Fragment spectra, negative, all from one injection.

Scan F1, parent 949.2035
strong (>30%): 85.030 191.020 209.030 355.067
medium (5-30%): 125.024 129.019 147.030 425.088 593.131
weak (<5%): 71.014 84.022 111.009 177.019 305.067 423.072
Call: Small ions: 147.030 C5H7O5-, 129.019 C5H5O4-, 125.024 C6H5O3-, 85.030 C4H5O2-. Formula: undetermined. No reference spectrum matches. Collision energy 27.5.

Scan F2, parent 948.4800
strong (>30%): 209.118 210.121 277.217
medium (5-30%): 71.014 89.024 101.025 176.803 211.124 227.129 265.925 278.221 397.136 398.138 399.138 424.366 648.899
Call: Small ions: 101.025 C4H5O3-, 89.024 C3H5O3-, 71.014 C3H3O2-. Often a marker: 89.024 (lactate); isomers are possible. Formula: undetermined. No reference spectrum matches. Collision energy 27.5.

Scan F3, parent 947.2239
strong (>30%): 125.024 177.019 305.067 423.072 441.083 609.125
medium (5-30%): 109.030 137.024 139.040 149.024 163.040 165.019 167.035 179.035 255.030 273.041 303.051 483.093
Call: Ion formula probably C46H43O22-. Confidence 0.61. Collision energy 27.5.
Peak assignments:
- 609.125 = C30H25O14-
- 483.093 = C24H19O11-
- 441.083 = C22H17O10-
- 423.072 = C22H15O9-
- 305.067 = C15H13O7-
- 303.051 = C15H11O7-
- 273.041 = C14H9O6-
- 179.035 = C9H7O4-
- 177.019 = C9H5O4-
- 167.035 = C8H7O4-
- 165.019 = C8H5O4-
- 163.040 = C9H7O3-
- 149.024 = C8H5O3-
- 139.040 = C7H7O3-
- 137.024 = C7H5O3-
- 125.024 = C6H5O3-
- 109.030 = C6H5O2-

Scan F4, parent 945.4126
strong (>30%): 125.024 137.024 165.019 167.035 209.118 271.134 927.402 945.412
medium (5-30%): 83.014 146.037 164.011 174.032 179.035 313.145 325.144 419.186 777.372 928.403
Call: Mass differences fit H2O to 927.402. Small ions: 165.019 C8H5O4-, 125.024 C6H5O3-, 83.014 C4H3O2-. Formula: undetermined. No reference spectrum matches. Collision energy 27.5.

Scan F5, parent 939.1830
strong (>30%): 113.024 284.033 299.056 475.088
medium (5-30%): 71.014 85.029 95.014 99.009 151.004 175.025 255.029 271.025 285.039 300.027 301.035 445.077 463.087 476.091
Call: Small ions: 113.024 C5H5O3-, 99.009 C4H3O3-, 95.014 C5H3O2-, 85.029 C4H5O2-, 71.014 C3H3O2-. Often a marker: 113.024 (hexuronic acid or hexose fragment); isomers are possible. Formula: undetermined. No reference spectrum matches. Collision energy 27.5.

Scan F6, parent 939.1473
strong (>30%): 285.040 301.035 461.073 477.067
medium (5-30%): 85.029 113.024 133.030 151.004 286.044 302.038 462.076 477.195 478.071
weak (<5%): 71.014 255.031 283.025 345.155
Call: Small ions: 113.024 C5H5O3-, 85.029 C4H5O2-. Formula: undetermined. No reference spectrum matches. Collision energy 27.5.

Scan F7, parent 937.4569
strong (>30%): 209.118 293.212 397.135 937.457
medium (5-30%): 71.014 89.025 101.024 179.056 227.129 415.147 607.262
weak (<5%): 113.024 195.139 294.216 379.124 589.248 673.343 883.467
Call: Small ions: 101.024 C4H5O3-, 89.025 C3H5O3-, 71.014 C3H3O2-. Formula: undetermined. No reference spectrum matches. Collision energy 27.5.

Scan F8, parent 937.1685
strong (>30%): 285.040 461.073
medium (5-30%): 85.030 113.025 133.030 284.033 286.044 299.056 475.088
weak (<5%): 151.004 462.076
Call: Small ions: 113.025 C5H5O3-, 85.030 C4H5O2-. Formula: undetermined. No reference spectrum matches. Collision energy 27.5.

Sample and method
Source given for the study: Biancaea decapetala
Instrument: Q Exactive
Study: Reference metabolome of Biancaea decapetala, several tissues, redundant spectra removed
